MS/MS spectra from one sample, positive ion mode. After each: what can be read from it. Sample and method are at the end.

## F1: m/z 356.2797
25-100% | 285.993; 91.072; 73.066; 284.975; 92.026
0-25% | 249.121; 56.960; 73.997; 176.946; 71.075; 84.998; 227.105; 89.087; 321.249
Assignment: Ion formula probably C20H38NO4+. Some main peaks are unassigned, so the spectrum may be mixed. RT 1.7 min.

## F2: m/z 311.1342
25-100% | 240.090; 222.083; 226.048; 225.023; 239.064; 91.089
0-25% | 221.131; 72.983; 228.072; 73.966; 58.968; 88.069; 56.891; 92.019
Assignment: Likely siloxane background ion. A better scan would help confirm this. RT 1.7 min.

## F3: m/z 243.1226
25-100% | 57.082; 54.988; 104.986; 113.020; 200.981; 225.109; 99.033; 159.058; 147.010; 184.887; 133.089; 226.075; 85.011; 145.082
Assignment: Not annotated. RT 1.6 min.

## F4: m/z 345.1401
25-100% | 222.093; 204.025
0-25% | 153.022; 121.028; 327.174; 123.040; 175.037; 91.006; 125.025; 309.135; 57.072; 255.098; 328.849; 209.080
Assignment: No confident match or formula. RT 1.7 min.

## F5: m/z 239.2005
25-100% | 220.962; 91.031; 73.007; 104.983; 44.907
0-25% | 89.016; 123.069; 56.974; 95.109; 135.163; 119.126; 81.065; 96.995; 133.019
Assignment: Ion formula probably C15H27O2+. RT 1.7 min.

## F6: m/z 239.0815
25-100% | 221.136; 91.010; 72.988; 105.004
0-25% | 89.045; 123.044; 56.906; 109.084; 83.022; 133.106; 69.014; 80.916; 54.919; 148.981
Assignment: Unknown. RT 1.7 min.

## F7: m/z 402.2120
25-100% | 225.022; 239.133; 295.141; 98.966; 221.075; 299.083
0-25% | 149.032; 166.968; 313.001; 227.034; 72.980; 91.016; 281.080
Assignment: Likely siloxane background ion. A better scan would help confirm this. RT 1.7 min.

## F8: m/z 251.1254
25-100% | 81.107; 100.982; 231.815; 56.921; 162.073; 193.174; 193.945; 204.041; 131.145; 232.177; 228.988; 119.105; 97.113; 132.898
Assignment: Ion formula probably C12H20NaO4+. This ion alone may not settle the call. Some main peaks are unassigned, so the spectrum may be mixed. RT 1.7 min.

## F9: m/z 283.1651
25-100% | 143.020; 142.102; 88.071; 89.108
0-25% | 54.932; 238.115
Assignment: Ion formula probably C14H23N2O4+. A better scan would help confirm this. Some main peaks are unassigned, so the spectrum may be mixed. RT 1.6 min.

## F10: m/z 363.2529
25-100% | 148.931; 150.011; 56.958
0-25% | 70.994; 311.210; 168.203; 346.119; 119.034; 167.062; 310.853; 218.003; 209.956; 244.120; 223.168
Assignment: Ion formula probably C22H35O4+. Some main peaks are unassigned, so the spectrum may be mixed. RT 1.6 min.

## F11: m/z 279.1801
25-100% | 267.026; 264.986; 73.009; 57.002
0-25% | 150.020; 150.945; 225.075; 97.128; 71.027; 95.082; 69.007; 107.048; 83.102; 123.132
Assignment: Not annotated. RT 1.7 min.

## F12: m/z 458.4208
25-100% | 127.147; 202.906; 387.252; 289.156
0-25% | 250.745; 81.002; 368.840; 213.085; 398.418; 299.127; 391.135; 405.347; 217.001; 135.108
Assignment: Ion formula probably C27H56NO4+. Some main peaks are unassigned, so the spectrum may be mixed. RT 1.7 min.

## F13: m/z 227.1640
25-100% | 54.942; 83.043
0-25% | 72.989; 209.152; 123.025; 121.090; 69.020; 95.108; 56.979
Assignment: Ion formula C13H23O3+; adduct and structure open. A better scan would help confirm this. Some main peaks are unassigned, so the spectrum may be mixed. RT 1.7 min.

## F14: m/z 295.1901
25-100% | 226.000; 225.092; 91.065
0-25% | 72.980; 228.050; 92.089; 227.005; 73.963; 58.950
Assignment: Likely siloxane background ion. A better scan would help confirm this. RT 1.7 min.

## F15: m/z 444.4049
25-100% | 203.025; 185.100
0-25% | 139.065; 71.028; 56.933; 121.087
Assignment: Ion formula probably C26H54NO4+. A better scan would help confirm this. Some main peaks are unassigned, so the spectrum may be mixed. RT 1.7 min.

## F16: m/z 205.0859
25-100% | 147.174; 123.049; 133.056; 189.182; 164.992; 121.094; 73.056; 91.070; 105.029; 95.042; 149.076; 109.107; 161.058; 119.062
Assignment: Ion formula probably C12H13O3+. Some main peaks are unassigned, so the spectrum may be mixed. RT 1.7 min.

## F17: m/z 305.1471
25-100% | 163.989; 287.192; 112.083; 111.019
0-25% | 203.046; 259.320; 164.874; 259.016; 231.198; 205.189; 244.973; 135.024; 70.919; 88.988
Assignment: Ion formula probably C14H22N2NaO4+. This ion alone may not settle the call. Some main peaks are unassigned, so the spectrum may be mixed. RT 1.6 min.

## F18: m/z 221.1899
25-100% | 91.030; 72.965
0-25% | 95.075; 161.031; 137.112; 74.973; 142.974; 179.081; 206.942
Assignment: Likely siloxane background ion. A better scan would help confirm this. RT 1.7 min.

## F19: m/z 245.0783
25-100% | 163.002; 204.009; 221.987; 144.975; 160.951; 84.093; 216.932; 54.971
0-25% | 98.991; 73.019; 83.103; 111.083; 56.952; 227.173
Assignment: Ion formula probably C12H14NaO4+. Some main peaks are unassigned, so the spectrum may be mixed. RT 1.6 min.

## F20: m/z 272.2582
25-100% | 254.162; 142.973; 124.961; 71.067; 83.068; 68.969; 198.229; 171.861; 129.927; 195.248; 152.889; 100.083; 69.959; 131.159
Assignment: Ion formula probably C16H34NO2+. Some main peaks are unassigned, so the spectrum may be mixed. RT 1.7 min.

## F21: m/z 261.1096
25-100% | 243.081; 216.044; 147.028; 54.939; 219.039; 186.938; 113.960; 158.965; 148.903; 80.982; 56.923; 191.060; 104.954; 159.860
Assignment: Ion formula probably C13H18NaO4+. Some main peaks are unassigned, so the spectrum may be mixed. RT 1.7 min.

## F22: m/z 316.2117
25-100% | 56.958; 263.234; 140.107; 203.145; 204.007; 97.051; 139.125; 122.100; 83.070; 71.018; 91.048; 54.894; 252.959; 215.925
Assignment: Unknown. RT 1.8 min.

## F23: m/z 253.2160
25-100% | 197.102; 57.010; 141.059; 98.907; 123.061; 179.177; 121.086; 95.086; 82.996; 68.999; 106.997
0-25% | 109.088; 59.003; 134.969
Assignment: Ion formula probably C16H29O2+. Some main peaks are unassigned, so the spectrum may be mixed. RT 1.7 min.

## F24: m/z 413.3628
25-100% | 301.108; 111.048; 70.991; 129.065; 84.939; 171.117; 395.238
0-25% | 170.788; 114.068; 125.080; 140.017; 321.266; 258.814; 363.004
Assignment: Unassigned. RT 1.7 min.

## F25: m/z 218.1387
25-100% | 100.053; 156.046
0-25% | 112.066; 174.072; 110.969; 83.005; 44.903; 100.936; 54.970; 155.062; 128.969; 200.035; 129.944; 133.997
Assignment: Ion formula probably C10H20NO4+. RT 1.7 min.

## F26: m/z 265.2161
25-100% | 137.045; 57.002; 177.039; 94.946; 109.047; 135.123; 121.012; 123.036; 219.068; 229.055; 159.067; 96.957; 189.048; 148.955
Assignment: Unknown. RT 1.7 min.

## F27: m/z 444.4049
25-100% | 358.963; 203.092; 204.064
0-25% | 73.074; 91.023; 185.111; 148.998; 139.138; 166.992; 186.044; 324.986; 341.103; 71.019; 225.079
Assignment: Ion formula probably C26H54NO4+. Some main peaks are unassigned, so the spectrum may be mixed. RT 1.7 min.

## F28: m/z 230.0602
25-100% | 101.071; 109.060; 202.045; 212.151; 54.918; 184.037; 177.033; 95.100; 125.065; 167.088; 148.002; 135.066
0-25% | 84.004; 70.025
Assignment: No confident match or formula. RT 1.6 min.

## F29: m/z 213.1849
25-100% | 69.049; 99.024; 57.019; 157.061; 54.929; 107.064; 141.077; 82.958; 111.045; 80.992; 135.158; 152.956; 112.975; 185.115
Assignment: Ion formula probably C13H25O2+. Some main peaks are unassigned, so the spectrum may be mixed. RT 1.7 min.

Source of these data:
Source: Homo sapiens
Acquired on: Orbitrap Eclipse
Material: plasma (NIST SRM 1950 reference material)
Method: MS/MS in quadrupole linear ion trap
Data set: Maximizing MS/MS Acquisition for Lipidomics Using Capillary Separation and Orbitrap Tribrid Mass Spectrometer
Tags: lipidomics, nanoLC, tribrid instrument
